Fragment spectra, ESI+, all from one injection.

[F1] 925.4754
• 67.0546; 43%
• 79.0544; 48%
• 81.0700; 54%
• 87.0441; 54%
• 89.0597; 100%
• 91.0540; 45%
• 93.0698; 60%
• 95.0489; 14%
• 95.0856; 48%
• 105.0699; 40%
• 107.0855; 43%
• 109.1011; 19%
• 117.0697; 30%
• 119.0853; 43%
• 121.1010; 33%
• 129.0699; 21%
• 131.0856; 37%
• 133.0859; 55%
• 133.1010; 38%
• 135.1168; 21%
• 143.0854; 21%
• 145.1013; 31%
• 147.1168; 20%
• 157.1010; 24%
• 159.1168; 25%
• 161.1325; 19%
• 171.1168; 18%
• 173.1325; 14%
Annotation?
Low-mass fragments fit 173.1325 C13H17+, 171.1168 C13H15+, 161.1325 C12H17+, 159.1168 C12H15+, 157.1010 C12H13+, 147.1168 C11H15+, 145.1013 C11H13+, 143.0854 C11H11+, 135.1168 C10H15+, 131.0856 C10H11+, 129.0699 C10H9+, 121.1010 C9H13+, 119.0853 C9H11+, 117.0697 C9H9+, 109.1011 C8H13+, 107.0855 C8H11+, 105.0699 C8H9+, 95.0856 C7H11+, 93.0698 C7H9+, 91.0540 C7H7+, 89.0597 C4H9O2+, 87.0441 C4H7O2+, 81.0700 C6H9+, 79.0544 C6H7+, 67.0546 C5H7+. Possible markers: 91.0540 (benzyl or tropylium), 89.0597 (polyethylene glycol unit). No formula scored well. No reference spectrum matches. RT 7.3 min.

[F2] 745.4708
• 67.0545; 12% C5H7+
• 71.0859; 4% C5H11+
• 73.0286; 20% C3H5O2+
• 79.0544; 4%
• 81.0700; 8% C6H9+
• 87.0441; 21% C4H7O2+
• 89.0597; 54% C4H9O2+
• 93.0699; 5% C7H9+
• 95.0855; 7% C7H11+
• 97.1011; 6% C7H13+
• 99.0441; 8% C5H7O2+
• 107.0856; 5% C8H11+
• 109.1012; 14% C8H13+
• 113.0596; 4% C6H9O2+
• 119.0854; 4%
• 125.0961; 5% C8H13O+
• 127.0752; 7% C7H11O2+
• 133.0859; 27%
• 169.1225; 5% C10H17O2+
• 171.1380; 7% C10H19O2+
• 177.1125; 7% C8H17O4+
• 199.1328; 100% C11H19O3+
• 200.1362; 16%
• 215.1279; 36% C11H19O4+
• 216.1313; 6%
• 255.2318; 5% C16H31O2+
• 447.3469; 4%
• 745.4720; 10% precursor
Identity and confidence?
Likely formula C37H70O13 ([M+Na]+, ion C37H70NaO13+). This ion alone may not settle the call. Estimated probability 0.80. RT 7.4 min.

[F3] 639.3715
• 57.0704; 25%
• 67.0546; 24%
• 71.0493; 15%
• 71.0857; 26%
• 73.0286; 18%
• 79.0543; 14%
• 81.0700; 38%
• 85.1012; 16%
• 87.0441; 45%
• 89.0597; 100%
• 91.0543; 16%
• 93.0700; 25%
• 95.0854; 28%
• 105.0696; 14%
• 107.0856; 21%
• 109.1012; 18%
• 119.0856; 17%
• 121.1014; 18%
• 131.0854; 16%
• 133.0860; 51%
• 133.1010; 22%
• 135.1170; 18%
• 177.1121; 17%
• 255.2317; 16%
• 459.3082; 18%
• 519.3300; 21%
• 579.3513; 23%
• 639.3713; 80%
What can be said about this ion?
Mass differences fit C2H4O2 to 579.3513, C6H12O6 to 459.3082. Low-mass fragments fit 135.1170 C10H15+, 131.0854 C10H11+, 121.1014 C9H13+, 119.0856 C9H11+, 109.1012 C8H13+, 107.0856 C8H11+, 105.0696 C8H9+, 95.0854 C7H11+, 93.0700 C7H9+, 91.0543 C7H7+, 89.0597 C4H9O2+, 87.0441 C4H7O2+, 85.1012 C6H13+, 81.0700 C6H9+, 79.0543 C6H7+, 73.0286 C3H5O2+, 71.0857 C5H11+, 71.0493 C4H7O+, 67.0546 C5H7+, 57.0704 C4H9+. Possible markers: 91.0543 (benzyl or tropylium), 89.0597 (polyethylene glycol unit). Tentative formulas, best first: C34H55O11+, score 0.25. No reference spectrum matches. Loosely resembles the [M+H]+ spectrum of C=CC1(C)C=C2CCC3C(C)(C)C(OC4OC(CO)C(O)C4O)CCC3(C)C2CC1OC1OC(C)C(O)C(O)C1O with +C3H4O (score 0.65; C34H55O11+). RT 7.4 min.

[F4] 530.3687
• 57.0703; 26% C4H9+
• 71.0858; 55% C5H11+
• 73.0286; 100% C3H5O2+
• 85.1012; 35% C6H13+
• 87.0441; 13% C4H7O2+
• 89.0597; 82%
• 91.0542; 3%
• 93.0698; 6% C7H9+
• 121.0647; 54% C8H9O+
• 131.0703; 4% C6H11O3+
• 133.0859; 55%
• 135.0803; 3%
• 147.0804; 13% C10H11O+
• 149.0961; 4% C10H13O+
• 163.1118; 4% C11H15O+
• 165.0910; 38% C10H13O2+
• 177.1126; 12%
• 205.1068; 5% C9H17O5+
• 209.1172; 14% C12H17O3+
• 247.2054; 28% C17H27O+
• 271.1538; 4%
• 291.2313; 30% C19H31O2+
• 315.1800; 5% C16H27O6+
• 319.1363; 5%
• 335.2583; 4%
• 359.2065; 35% C18H31O7+
• 447.3472; 5%
• 485.3471; 8% C27H49O7+
Which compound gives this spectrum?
[M+NH4]+ of C28H48O8; a weak lead is CCCCCCCCc1ccc(OCCOCCOCCOCCOCCOCCOCC=O)cc1 or something close to it. Estimated probability 0.51. RT 7.3 min.

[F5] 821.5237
• 55.0547; 5% C4H7+
• 57.0704; 9% C4H9+
• 67.0546; 13% C5H7+
• 69.0702; 5% C5H9+
• 71.0858; 14% C5H11+
• 73.0287; 12% C3H5O2+
• 73.0650; 9% C4H9O+
• 79.0544; 8% C6H7+
• 81.0700; 15% C6H9+
• 85.1013; 8% C6H13+
• 87.0441; 46% C4H7O2+
• 89.0598; 100% C4H9O2+
• 91.0542; 9% C7H7+
• 93.0699; 12% C7H9+
• 95.0856; 13% C7H11+
• 107.0855; 7% C8H11+
• 119.0854; 8% C9H11+
• 121.0648; 8% C8H9O+
• 121.1011; 9% C9H13+
• 131.0857; 8% C10H11+
• 133.0859; 55%
• 133.1014; 7%
• 147.0806; 9% C10H11O+
• 159.1170; 5% C12H15+
• 177.1119; 14% C8H17O4+
• 297.1229; 12%
• 447.3477; 10% C28H47O4+
• 821.5222; 19% precursor
Annotation?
[M+Na]+ of C40H78O15; a weak lead is CCCCCCCC(=O)OCCOCCOCCOCCOCCOCCOCCOCCOCCOCCOCCOCCOC(=O)CCCCCCC or something close to it. This ion alone may not settle the call. Estimated probability 0.51. RT 7.4 min.

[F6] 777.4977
• 57.0704; 8% C4H9+
• 67.0544; 15% C5H7+
• 71.0859; 10% C5H11+
• 73.0285; 10% C3H5O2+
• 79.0544; 11% C6H7+
• 81.0701; 20% C6H9+
• 87.0441; 27% C4H7O2+
• 89.0597; 65% C4H9O2+
• 91.0541; 12% C7H7+
• 93.0698; 15% C7H9+
• 95.0854; 21% C7H11+
• 105.0700; 8% C8H9+
• 107.0855; 13% C8H11+
• 109.1009; 12% C8H13+
• 119.0854; 14% C9H11+
• 121.1010; 19% C9H13+
• 131.0859; 8% C10H11+
• 133.0859; 32%
• 133.1010; 13%
• 135.1168; 14% C10H15+
• 145.1006; 10% C11H13+
• 147.1169; 12% C11H15+
• 149.1329; 9% C11H17+
• 159.1169; 10% C12H15+
• 161.1321; 12% C12H17+
• 187.1485; 8% C14H19+
• 339.3046; 9% C25H39+
• 777.4969; 100% precursor
Best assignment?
[M+Na]+ of C38H74O14; a weak lead is CCCCCCCC(=O)OCCOCCOCCOCCOCCOCCOCCOCCOCCOCCOCCOC(=O)CCCCCCC or something close to it. This ion alone may not settle the call. Estimated probability 0.50. RT 7.4 min.

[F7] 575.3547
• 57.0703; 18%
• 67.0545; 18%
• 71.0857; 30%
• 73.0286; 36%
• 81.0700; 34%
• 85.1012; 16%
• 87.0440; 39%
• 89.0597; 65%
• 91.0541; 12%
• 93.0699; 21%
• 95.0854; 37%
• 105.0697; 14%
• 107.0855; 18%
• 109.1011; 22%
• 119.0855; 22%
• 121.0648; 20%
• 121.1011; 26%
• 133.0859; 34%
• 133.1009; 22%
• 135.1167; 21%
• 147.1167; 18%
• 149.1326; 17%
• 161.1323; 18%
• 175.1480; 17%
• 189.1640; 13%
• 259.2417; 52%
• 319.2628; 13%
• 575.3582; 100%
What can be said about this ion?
Low-mass fragments fit 161.1323 C12H17+, 149.1326 C11H17+, 147.1167 C11H15+, 135.1167 C10H15+, 121.1011 C9H13+, 121.0648 C8H9O+, 119.0855 C9H11+, 109.1011 C8H13+, 107.0855 C8H11+, 105.0697 C8H9+, 95.0854 C7H11+, 93.0699 C7H9+, 91.0541 C7H7+, 89.0597 C4H9O2+, 87.0440 C4H7O2+, 85.1012 C6H13+, 81.0700 C6H9+, 73.0286 C3H5O2+, 71.0857 C5H11+, 67.0545 C5H7+, 57.0703 C4H9+. Possible markers: 91.0541 (benzyl or tropylium), 89.0597 (polyethylene glycol unit). Tentative formulas, best first: C33H51O8+, score 0.22; C28H51N2O10+, score 0.09. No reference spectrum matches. RT 7.3 min.

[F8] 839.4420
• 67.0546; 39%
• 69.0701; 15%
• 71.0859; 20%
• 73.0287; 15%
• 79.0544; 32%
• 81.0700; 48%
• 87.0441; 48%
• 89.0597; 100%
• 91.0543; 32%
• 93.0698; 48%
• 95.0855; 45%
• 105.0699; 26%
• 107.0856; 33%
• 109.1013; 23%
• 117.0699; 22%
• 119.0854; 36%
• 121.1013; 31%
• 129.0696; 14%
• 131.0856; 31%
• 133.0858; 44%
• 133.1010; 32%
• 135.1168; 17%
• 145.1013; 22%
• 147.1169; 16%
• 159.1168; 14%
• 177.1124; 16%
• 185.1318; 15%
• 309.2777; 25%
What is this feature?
Low-mass fragments fit 159.1168 C12H15+, 147.1169 C11H15+, 145.1013 C11H13+, 135.1168 C10H15+, 131.0856 C10H11+, 129.0696 C10H9+, 121.1013 C9H13+, 119.0854 C9H11+, 117.0699 C9H9+, 109.1013 C8H13+, 107.0856 C8H11+, 105.0699 C8H9+, 95.0855 C7H11+, 93.0698 C7H9+, 91.0543 C7H7+, 89.0597 C4H9O2+, 87.0441 C4H7O2+, 81.0700 C6H9+, 79.0544 C6H7+, 73.0287 C3H5O2+, 71.0859 C5H11+, 69.0701 C5H9+, 67.0546 C5H7+. Possible markers: 91.0543 (benzyl or tropylium), 89.0597 (polyethylene glycol unit). No formula scored well. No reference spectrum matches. RT 7.3 min.

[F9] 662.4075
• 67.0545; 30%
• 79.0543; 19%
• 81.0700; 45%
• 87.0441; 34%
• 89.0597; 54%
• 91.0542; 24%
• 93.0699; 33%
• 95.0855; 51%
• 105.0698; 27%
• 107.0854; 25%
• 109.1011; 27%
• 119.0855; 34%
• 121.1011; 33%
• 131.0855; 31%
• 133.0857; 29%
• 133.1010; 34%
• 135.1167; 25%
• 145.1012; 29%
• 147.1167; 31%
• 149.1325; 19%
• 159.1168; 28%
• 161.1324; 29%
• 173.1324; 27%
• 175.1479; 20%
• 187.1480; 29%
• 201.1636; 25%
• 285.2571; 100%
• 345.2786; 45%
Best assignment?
Low-mass fragments fit 173.1324 C13H17+, 161.1324 C12H17+, 159.1168 C12H15+, 149.1325 C11H17+, 147.1167 C11H15+, 145.1012 C11H13+, 135.1167 C10H15+, 131.0855 C10H11+, 121.1011 C9H13+, 119.0855 C9H11+, 109.1011 C8H13+, 107.0854 C8H11+, 105.0698 C8H9+, 95.0855 C7H11+, 93.0699 C7H9+, 91.0542 C7H7+, 89.0597 C4H9O2+, 87.0441 C4H7O2+, 81.0700 C6H9+, 79.0543 C6H7+, 67.0545 C5H7+. Possible markers: 91.0542 (benzyl or tropylium), 89.0597 (polyethylene glycol unit). Tentative formulas, best first: C33H60NO12+, score 0.12. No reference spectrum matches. RT 7.4 min.

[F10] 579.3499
• 57.0703; 5% C4H9+
• 59.0497; 4% C3H7O+
• 67.0546; 8% C5H7+
• 69.0703; 4% C5H9+
• 71.0857; 5% C5H11+
• 81.0701; 10% C6H9+
• 87.0441; 7% C4H7O2+
• 89.0598; 22% C4H9O2+
• 93.0699; 5% C7H9+
• 95.0854; 11% C7H11+
• 105.0699; 4% C8H9+
• 107.0856; 5% C8H11+
• 109.1012; 7% C8H13+
• 121.1014; 6% C9H13+
• 133.0859; 12%
• 135.1171; 6% C10H15+
• 149.1328; 4% C11H17+
• 227.2008; 20% C14H27O2+
• 255.2313; 6% C16H31O2+
• 295.1631; 4%
• 386.2460; 4%
• 399.2878; 9% C24H40NaO3+
• 408.2606; 5%
• 430.2729; 4%
• 447.3474; 4% C28H47O4+
• 459.3087; 15%
• 519.3296; 15% C28H48NaO7+
• 579.3472; 100% precursor
What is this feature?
[M+Na]+ of C30H52O9; a weak lead is CCCCCCCCCc1ccc(OCCOCCOCCOCCOCCOCCOCCC(=O)O)cc1 or something close to it. This ion alone may not settle the call. Estimated probability 0.51. RT 7.3 min.

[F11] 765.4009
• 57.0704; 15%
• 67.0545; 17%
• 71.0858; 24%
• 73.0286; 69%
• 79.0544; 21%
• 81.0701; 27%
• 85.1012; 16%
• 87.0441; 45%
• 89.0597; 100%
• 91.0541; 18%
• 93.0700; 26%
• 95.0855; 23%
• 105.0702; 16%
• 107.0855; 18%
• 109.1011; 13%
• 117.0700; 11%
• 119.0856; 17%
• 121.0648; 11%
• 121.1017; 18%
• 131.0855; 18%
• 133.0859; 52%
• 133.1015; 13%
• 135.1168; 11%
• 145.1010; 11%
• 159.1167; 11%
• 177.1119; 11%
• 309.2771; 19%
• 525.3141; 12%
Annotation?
Low-mass fragments fit 159.1167 C12H15+, 145.1010 C11H13+, 135.1168 C10H15+, 131.0855 C10H11+, 121.1017 C9H13+, 121.0648 C8H9O+, 119.0856 C9H11+, 117.0700 C9H9+, 109.1011 C8H13+, 107.0855 C8H11+, 105.0702 C8H9+, 95.0855 C7H11+, 93.0700 C7H9+, 91.0541 C7H7+, 89.0597 C4H9O2+, 87.0441 C4H7O2+, 85.1012 C6H13+, 81.0701 C6H9+, 79.0544 C6H7+, 73.0286 C3H5O2+, 71.0858 C5H11+, 67.0545 C5H7+, 57.0704 C4H9+. Possible markers: 91.0541 (benzyl or tropylium), 89.0597 (polyethylene glycol unit). No formula scored well. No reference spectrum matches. RT 7.3 min.

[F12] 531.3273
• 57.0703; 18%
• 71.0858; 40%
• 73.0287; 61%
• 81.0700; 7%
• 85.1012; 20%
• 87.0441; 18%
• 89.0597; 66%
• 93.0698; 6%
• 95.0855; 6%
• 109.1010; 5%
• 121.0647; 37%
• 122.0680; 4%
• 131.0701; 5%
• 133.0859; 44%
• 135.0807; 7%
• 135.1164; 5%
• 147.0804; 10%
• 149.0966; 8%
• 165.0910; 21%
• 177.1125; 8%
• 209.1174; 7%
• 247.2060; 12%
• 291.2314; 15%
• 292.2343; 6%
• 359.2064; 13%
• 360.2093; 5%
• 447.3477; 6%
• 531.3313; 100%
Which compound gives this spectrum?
Low-mass fragments fit 149.0966 C10H13O+, 135.1164 C10H15+, 135.0807 C9H11O+, 109.1010 C8H13+, 95.0855 C7H11+, 93.0698 C7H9+, 89.0597 C4H9O2+, 87.0441 C4H7O2+, 85.1012 C6H13+, 81.0700 C6H9+, 73.0287 C3H5O2+, 71.0858 C5H11+, 57.0703 C4H9+. Possible markers: 89.0597 (polyethylene glycol unit). Tentative formulas, best first: C26H47N2O9+, score 0.36. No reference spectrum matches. RT 7.4 min.

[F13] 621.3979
• 55.0547; 13% C4H7+
• 57.0703; 22% C4H9+
• 59.0495; 8% C3H7O+
• 67.0545; 17% C5H7+
• 69.0702; 8% C5H9+
• 71.0857; 13% C5H11+
• 73.0286; 13% C3H5O2+
• 73.0650; 8% C4H9O+
• 79.0544; 7% C6H7+
• 81.0700; 21% C6H9+
• 86.0601; 11%
• 87.0441; 29% C4H7O2+
• 89.0597; 100%
• 90.0630; 6%
• 91.0541; 6% C7H7+
• 93.0700; 10% C7H9+
• 95.0855; 16% C7H11+
• 107.0856; 7% C8H11+
• 109.1012; 11% C8H13+
• 121.1010; 8% C9H13+
• 123.1166; 6% C9H15+
• 133.0859; 47%
• 135.1168; 8% C10H15+
• 177.1126; 15%
• 307.2622; 26%
• 447.3481; 8% C28H47O4+
• 501.3211; 8%
• 561.3381; 8% C30H50NaO8+
What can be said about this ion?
Ion formula probably C33H58NaO9+. This ion alone may not settle the call. Estimated probability 0.51. RT 7.4 min.

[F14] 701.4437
• 55.0547; 5% C4H7+
• 57.0703; 5% C4H9+
• 67.0545; 12% C5H7+
• 73.0286; 18% C3H5O2+
• 79.0544; 4% C6H7+
• 81.0700; 9% C6H9+
• 83.0856; 4% C6H11+
• 87.0441; 22% C4H7O2+
• 89.0597; 51% C4H9O2+
• 93.0698; 5% C7H9+
• 95.0855; 9% C7H11+
• 97.1011; 7% C7H13+
• 99.0440; 8% C5H7O2+
• 107.0854; 5% C8H11+
• 109.1012; 15% C8H13+
• 113.0597; 5% C6H9O2+
• 125.0959; 4% C8H13O+
• 127.0753; 8% C7H11O2+
• 133.0859; 23%
• 169.1223; 7% C10H17O2+
• 171.1382; 5% C10H19O2+
• 177.1121; 6% C8H17O4+
• 199.1328; 100% C11H19O3+
• 200.1361; 18%
• 215.1279; 32% C11H19O4+
• 216.1312; 6%
• 255.2322; 4% C16H31O2+
• 701.4449; 65% precursor
Which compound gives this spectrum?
Likely formula C35H66O12 ([M+Na]+, ion C35H66NaO12+). This ion alone may not settle the call. Estimated probability 0.82. RT 7.4 min.

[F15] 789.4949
• 55.0547; 6% C4H7+
• 67.0546; 15% C5H7+
• 73.0287; 17% C3H5O2+
• 79.0545; 4% C6H7+
• 81.0700; 9% C6H9+
• 87.0441; 27% C4H7O2+
• 89.0597; 63% C4H9O2+
• 93.0698; 5% C7H9+
• 95.0855; 8% C7H11+
• 97.1013; 6% C7H13+
• 99.0440; 8% C5H7O2+
• 107.0856; 5% C8H11+
• 109.1012; 14% C8H13+
• 113.0594; 5% C6H9O2+
• 119.0856; 5% C9H11+
• 121.1013; 5% C9H13+
• 127.0753; 5% C7H11O2+
• 131.0704; 4% C6H11O3+
• 133.0858; 26%
• 169.1222; 5% C10H17O2+
• 171.1379; 10% C10H19O2+
• 177.1119; 6% C8H17O4+
• 199.1328; 100% C11H19O3+
• 200.1362; 17%
• 215.1279; 37% C11H19O4+
• 216.1315; 6%
• 255.2325; 5% C16H31O2+
• 447.3474; 5%
Which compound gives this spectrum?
Likely formula C39H74O14 ([M+Na]+, ion C39H74NaO14+). This ion alone may not settle the call. Estimated probability 0.87. RT 7.4 min.

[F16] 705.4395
• 57.0703; 4% C4H9+
• 71.0858; 9% C5H11+
• 73.0286; 16% C3H5O2+
• 85.1012; 4% C6H13+
• 87.0441; 14% C4H7O2+
• 89.0597; 23% C4H9O2+
• 115.0753; 23% C6H11O2+
• 116.0784; 3%
• 121.0648; 4% C8H9O+
• 131.0699; 3% C6H11O3+
• 133.0859; 12%
• 147.0802; 3% C10H11O+
• 149.0961; 2% C10H13O+
• 165.0906; 2% C10H13O2+
• 177.1125; 3% C8H17O4+
• 184.0733; 2%
• 227.2002; 3% C14H27O2+
• 247.2063; 3% C17H27O+
• 275.1091; 3% C10H20NaO7+
• 291.2310; 3%
• 309.2775; 2%
• 319.1346; 2% C12H24NaO8+
• 393.2072; 2% C16H34NaO9+
• 447.3440; 2% C26H48NaO4+
• 451.2137; 8% C18H36NaO11+
• 477.2306; 2% C20H38NaO11+
• 647.4344; 4%
• 705.4395; 100% precursor
Best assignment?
Ion formula probably C34H66NaO13+. Estimated probability 0.81. RT 7.3 min.
Chance of each structure for C34H66O13 [M+Na]+: CCCCCCCCCCCCCC(=O)OCCOCCOCCOCCOCCOCCOCCOCCOCCOCC(=O)O (in silico): 0.09; CCCCCCCCCCCC(=O)OCCOCCOCCOCCOCCOCCOCCOCCOCCOCCOC(C)=O: 0.05; CCCCCCCCCC(=O)OCCOCCOCCOCCOCCOCCOCCOCCOCCOCCOC(=O)CCC: 0.03; not listed: 0.83

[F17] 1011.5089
• 55.0548; 21% C4H7+
• 67.0546; 75% C5H7+
• 79.0544; 85% C6H7+
• 81.0700; 80% C6H9+
• 87.0442; 38% C4H7O2+
• 89.0596; 74% C4H9O2+
• 91.0542; 100% C7H7+
• 93.0699; 97% C7H9+
• 95.0855; 83% C7H11+
• 105.0700; 71% C8H9+
• 107.0855; 58% C8H11+
• 109.1012; 26% C8H13+
• 117.0697; 47% C9H9+
• 119.0857; 62% C9H11+
• 121.1012; 39% C9H13+
• 129.0696; 49% C10H9+
• 131.0855; 69% C10H11+
• 133.0860; 46%
• 133.1012; 42%
• 143.0855; 31% C11H11+
• 145.1012; 60% C11H13+
• 147.1167; 32% C11H15+
• 157.1014; 34% C12H13+
• 159.1165; 36% C12H15+
• 169.1016; 29% C13H13+
• 171.1172; 28% C13H15+
• 173.1324; 28% C13H17+
• 185.1328; 22% C14H17+
What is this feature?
Ion formula probably C49H80NaO20+. This ion alone may not settle the call. Estimated probability 0.74. RT 7.4 min.

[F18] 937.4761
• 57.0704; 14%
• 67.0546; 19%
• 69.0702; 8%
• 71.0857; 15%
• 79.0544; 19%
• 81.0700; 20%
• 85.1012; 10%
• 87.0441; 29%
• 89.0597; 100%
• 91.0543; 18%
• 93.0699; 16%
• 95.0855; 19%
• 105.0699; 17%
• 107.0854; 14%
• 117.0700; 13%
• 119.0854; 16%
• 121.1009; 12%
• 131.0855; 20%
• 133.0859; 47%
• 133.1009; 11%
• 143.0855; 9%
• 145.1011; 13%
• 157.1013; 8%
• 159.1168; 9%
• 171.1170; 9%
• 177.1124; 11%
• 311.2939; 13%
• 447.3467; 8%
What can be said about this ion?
Low-mass fragments fit 171.1170 C13H15+, 159.1168 C12H15+, 157.1013 C12H13+, 145.1011 C11H13+, 143.0855 C11H11+, 131.0855 C10H11+, 121.1009 C9H13+, 119.0854 C9H11+, 117.0700 C9H9+, 107.0854 C8H11+, 105.0699 C8H9+, 95.0855 C7H11+, 93.0699 C7H9+, 91.0543 C7H7+, 89.0597 C4H9O2+, 87.0441 C4H7O2+, 85.1012 C6H13+, 81.0700 C6H9+, 79.0544 C6H7+, 71.0857 C5H11+, 69.0702 C5H9+, 67.0546 C5H7+, 57.0704 C4H9+. Possible markers: 91.0543 (benzyl or tropylium), 89.0597 (polyethylene glycol unit). No formula scored well. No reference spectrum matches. RT 7.4 min.

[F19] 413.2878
• 57.0704; 3% C4H9+
• 67.0546; 10% C5H7+
• 69.0702; 4% C5H9+
• 79.0544; 5% C6H7+
• 81.0700; 14% C6H9+
• 83.0857; 3% C6H11+
• 85.0285; 7% C4H5O2+
• 93.0699; 9% C7H9+
• 95.0855; 16% C7H11+
• 107.0855; 7% C8H11+
• 109.1012; 9% C8H13+
• 121.1011; 10% C9H13+
• 123.1169; 5% C9H15+
• 135.1168; 8% C10H15+
• 137.1326; 3% C10H17+
• 149.1325; 8% C11H17+
• 150.0913; 4%
• 163.1482; 6% C12H19+
• 177.1639; 4% C13H21+
• 233.2267; 9% C17H29+
• 346.3105; 14%
• 347.3136; 6%
• 364.3215; 2%
• 376.3207; 4%
• 377.3249; 2%
• 394.3322; 4%
• 395.3342; 2%
• 413.2887; 100% precursor
Which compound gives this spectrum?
Ion formula probably C23H41O6+. Estimated probability 0.64. RT 7.3 min.
Chance of each structure for C23H40O6 [M+H]+: 2,4-diacetyloxyheptadec-16-enyl acetate, C=CCCCCCCCCCCCC(CC(COC(C)=O)OC(C)=O)OC(C)=O: 0.22; not listed: 0.78

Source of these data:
Source: Homo sapiens
Instrument: Q Exactive
Study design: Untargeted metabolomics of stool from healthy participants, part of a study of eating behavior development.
Extract: ethanol-water (9:1)
Clinical group: healthy
Material: stool
Method: C18 RP-UHPLC, Q Exactive, positive mode
Title: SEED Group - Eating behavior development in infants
Keywords: Metabolomics
Repository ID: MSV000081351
